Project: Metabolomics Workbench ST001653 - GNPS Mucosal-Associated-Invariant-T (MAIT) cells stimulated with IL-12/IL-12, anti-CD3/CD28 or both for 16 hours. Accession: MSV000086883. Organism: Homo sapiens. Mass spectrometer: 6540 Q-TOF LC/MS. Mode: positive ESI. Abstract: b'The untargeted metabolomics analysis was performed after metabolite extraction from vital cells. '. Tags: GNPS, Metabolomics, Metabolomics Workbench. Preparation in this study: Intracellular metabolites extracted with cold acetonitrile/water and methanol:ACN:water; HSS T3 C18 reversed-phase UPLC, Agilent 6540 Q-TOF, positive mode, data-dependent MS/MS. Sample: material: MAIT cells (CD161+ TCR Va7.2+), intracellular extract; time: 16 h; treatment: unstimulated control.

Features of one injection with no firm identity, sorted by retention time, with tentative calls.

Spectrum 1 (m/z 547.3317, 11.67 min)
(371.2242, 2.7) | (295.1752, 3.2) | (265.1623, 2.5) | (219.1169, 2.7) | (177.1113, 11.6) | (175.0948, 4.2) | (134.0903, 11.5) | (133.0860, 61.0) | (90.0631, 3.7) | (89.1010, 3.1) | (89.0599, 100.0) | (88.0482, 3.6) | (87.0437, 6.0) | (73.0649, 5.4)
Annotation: Likely dodecaethylene glycol, OCCOCCOCCOCCOCCOCCOCCOCCOCCOCCOCCOCCO (C24H50O13, [M+H]+). Estimated probability 0.82.
Fragment ions: 73.0649 C4H9O+; 87.0437 C4H7O2+; 89.0599 C4H9O2+ from *CCOCCO; 133.0860 C6H13O3+ from *CCOCCOCCO; 177.1113 C8H17O4+ from *CCOCCOCCOCCO
Possible structures for C24H50O13 [M+H]+ (probability): dodecaethylene glycol, OCCOCCOCCOCCOCCOCCOCCOCCOCCOCCOCCOCCO, p=0.82; something else, p=0.18

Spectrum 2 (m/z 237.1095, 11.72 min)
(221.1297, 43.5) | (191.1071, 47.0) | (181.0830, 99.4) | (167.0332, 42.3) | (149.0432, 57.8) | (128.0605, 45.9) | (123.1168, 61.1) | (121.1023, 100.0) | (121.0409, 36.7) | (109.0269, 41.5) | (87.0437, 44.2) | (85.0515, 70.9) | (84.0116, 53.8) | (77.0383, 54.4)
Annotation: Tentative composition C11H18NaO4+. The call may need more than this one scan.

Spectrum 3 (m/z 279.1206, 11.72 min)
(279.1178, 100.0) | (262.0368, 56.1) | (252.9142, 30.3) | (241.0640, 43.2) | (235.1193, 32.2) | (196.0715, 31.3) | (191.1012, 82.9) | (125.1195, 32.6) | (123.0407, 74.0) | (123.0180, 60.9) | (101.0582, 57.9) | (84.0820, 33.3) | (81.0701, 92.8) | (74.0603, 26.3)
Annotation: Fragments with one fitting formula: 81.0701 C6H9+, 74.0603 C3H8NO+.

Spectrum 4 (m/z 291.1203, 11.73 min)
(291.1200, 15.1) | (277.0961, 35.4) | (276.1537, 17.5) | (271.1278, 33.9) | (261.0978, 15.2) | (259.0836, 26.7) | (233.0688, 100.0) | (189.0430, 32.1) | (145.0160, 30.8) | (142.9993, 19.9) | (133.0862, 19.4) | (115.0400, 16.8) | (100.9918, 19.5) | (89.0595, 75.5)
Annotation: Fragments with one fitting formula: 133.0862 C6H13O3+, 89.0595 C4H9O2+.

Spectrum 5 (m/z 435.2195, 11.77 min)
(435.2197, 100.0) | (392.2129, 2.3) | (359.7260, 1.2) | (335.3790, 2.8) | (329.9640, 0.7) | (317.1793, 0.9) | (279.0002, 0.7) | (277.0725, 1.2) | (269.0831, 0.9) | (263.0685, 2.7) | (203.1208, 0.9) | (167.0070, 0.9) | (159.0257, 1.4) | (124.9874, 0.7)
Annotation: Mass differences fit HNCO to 392.2129.

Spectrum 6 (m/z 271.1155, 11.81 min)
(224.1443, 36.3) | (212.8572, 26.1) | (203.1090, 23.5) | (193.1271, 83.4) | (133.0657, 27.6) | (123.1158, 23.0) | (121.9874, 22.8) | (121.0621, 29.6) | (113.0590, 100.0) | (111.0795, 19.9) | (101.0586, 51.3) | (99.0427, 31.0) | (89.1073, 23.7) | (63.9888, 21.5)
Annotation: Fragments with one fitting formula: 123.1158 C9H15+, 89.1073 C4H13N2+.

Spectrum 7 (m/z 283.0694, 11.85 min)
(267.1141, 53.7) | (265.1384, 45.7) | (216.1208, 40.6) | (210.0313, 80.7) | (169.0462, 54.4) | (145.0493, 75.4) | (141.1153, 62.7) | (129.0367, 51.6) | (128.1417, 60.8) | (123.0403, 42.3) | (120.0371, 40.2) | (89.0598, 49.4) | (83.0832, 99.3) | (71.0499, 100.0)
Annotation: Fragments with one fitting formula: 89.0598 C4H9O2+, 71.0499 C4H7O+.

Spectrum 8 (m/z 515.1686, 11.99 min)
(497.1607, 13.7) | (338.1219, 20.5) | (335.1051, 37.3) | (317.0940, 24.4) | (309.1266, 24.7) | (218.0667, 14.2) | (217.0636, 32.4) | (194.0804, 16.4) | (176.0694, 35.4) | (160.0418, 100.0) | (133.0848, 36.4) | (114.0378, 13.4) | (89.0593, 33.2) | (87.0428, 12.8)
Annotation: Mass differences fit C6H12O6 to 335.1051. Fragments with one fitting formula: 89.0593 C4H9O2+. Candidate ion formulas, none certain: C22H31N2O10S+ 0.44.

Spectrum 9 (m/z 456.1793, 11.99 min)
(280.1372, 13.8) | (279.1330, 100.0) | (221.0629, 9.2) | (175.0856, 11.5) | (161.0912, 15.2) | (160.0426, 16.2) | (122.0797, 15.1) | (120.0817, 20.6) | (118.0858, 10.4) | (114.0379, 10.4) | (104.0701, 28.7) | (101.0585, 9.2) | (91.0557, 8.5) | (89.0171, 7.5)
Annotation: Fragments with one fitting formula: 161.0912 C6H13N2O3+, 118.0858 C5H12NO2+, 104.0701 C4H10NO2+.

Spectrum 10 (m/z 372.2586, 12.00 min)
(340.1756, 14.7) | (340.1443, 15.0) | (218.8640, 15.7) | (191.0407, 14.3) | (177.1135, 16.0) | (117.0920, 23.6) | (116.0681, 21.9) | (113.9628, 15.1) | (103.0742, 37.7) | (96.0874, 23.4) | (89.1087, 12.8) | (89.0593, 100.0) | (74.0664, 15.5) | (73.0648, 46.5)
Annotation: Fragments with one fitting formula: 89.0593 C4H9O2+, 73.0648 C4H9O+.

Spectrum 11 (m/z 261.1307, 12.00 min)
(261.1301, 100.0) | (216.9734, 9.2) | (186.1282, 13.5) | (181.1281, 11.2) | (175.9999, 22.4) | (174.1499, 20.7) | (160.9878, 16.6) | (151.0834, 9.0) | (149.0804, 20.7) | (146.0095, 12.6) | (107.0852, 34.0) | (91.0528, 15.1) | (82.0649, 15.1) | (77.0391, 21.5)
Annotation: Fragments with one fitting formula: 107.0852 C8H11+, 82.0649 C5H8N+, 77.0391 C6H5+.

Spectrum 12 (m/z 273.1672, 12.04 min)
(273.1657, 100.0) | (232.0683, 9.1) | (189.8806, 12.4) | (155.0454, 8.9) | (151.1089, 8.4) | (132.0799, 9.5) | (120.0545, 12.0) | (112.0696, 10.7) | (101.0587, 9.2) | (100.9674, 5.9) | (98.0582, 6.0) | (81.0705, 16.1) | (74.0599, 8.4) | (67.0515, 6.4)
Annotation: Fragments with one fitting formula: 132.0799 C9H10N+, 120.0545 C6H6N3+, 81.0705 C6H9+, 74.0599 C3H8NO+.

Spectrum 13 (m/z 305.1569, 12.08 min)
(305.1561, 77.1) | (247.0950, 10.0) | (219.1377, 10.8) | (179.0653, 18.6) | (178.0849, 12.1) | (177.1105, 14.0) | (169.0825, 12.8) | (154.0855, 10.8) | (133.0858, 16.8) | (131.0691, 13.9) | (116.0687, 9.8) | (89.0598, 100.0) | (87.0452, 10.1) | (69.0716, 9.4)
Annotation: Tentatively Hexaethylene glycol, OCCOCCOCCOCCOCCOCCO (C12H26O7, [M+Na]+). Estimated probability 0.61.
Fragment ions: 89.0598 C4H9O2+; 131.0691 C6H11O3+ loss of C6H15NaO4; 133.0858 C6H13O3+ loss of C6H13NaO4; 169.0825 C7H14NaO3+ loss of C5H12O4; 305.1561 C12H26NaO7+ precursor
Possible structures for C12H26O7 [M+Na]+ (probability): Hexaethylene glycol, OCCOCCOCCOCCOCCOCCO, p=0.61; something else, p=0.39

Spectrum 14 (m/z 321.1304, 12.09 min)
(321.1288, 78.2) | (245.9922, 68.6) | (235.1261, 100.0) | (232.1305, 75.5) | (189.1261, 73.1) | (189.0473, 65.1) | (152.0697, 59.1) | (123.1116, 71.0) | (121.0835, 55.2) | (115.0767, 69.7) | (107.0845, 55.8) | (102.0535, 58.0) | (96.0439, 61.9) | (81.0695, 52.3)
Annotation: Fragments with one fitting formula: 107.0845 C8H11+, 81.0695 C6H9+.

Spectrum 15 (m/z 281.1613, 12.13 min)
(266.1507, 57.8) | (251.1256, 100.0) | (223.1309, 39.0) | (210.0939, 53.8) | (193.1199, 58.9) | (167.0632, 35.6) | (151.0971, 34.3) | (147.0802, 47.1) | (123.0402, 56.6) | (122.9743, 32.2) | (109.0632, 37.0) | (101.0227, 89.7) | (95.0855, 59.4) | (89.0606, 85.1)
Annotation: Fragments with one fitting formula: 95.0855 C7H11+.
